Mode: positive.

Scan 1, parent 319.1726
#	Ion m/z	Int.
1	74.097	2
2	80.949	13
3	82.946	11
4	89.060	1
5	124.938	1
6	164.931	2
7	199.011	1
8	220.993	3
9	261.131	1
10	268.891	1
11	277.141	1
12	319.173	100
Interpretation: By mass alone: 89.060 C4H9O2+, 74.097 C4H12N+. No formula scored well. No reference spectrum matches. Observed at 3.6 min.

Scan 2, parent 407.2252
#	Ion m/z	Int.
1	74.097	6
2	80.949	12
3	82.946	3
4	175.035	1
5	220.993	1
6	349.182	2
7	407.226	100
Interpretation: Ion formula C17H36NaO9+; adduct and structure open. Another ion of the same compound would help confirm this. Observed at 3.6 min.

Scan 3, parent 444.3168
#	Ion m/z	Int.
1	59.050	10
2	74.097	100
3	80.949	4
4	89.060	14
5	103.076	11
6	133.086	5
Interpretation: Tentative composition C20H46NO9+. Likely class: Organooxygen compounds. Observed at 3.6 min.
Peak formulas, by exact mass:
  103.076: C5H11O2+
  89.060: C4H9O2+
  59.050: C3H7O+

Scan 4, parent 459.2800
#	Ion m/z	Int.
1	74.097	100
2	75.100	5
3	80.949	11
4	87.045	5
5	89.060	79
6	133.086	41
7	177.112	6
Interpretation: Tentative composition C20H43O11+. This spectrum alone may not be enough to confirm it. Observed at 3.6 min.
Structure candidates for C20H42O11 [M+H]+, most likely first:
  decaethylene glycol, OCCOCCOCCOCCOCCOCCOCCOCCOCCOCCO 41%
  other 59%
Peak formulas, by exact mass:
  177.112: C8H17O4+
  89.060: C4H9O2+
  87.045: C4H7O2+

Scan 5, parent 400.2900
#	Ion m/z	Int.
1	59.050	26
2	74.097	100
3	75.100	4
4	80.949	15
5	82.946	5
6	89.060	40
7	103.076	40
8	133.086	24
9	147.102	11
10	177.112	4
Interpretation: Tentative composition C18H42NO8+. Observed at 3.7 min.
Peak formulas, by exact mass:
  177.112: C8H17O4+
  147.102: C7H15O3+
  103.076: C5H11O2+
  89.060: C4H9O2+
  59.050: C3H7O+

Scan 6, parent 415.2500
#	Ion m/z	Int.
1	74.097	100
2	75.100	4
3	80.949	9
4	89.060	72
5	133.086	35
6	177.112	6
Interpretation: By mass alone: 89.060 C4H9O2+, 74.097 C4H12N+. Commonly read as 89.060 (polyethylene glycol unit), though other structures fit. No formula scored well. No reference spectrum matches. Observed at 3.6 min.

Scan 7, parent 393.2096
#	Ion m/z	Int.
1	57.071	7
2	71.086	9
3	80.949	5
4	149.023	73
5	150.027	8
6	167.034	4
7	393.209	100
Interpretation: By mass alone: 71.086 C5H11+, 57.071 C4H9+. No formula scored well. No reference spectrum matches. Observed at 3.7 min.

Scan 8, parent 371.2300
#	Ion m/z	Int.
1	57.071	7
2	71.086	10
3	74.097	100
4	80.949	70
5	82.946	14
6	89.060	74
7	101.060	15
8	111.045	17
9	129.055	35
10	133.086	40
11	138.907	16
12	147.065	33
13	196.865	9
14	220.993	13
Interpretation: Tentative composition C16H35O9+. This spectrum alone may not be enough to confirm it. Observed at 3.7 min.
Structure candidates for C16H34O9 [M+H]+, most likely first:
  Octaethylene glycol, OCCOCCOCCOCCOCCOCCOCCOCCO 37%
  other 63%
Peak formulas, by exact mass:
  147.065: C6H11O4+
  129.055: C6H9O3+
  111.045: C6H7O2+
  101.060: C5H9O2+
  89.060: C4H9O2+
  71.086: C5H11+
  57.071: C4H9+

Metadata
Species: Theonella swinhoei
Mass spectrometer: Q Exactive
Study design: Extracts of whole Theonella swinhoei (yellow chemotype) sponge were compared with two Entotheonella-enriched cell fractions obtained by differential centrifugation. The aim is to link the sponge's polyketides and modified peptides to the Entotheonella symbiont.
Sample metadata: strain: yellow chemotype
Project: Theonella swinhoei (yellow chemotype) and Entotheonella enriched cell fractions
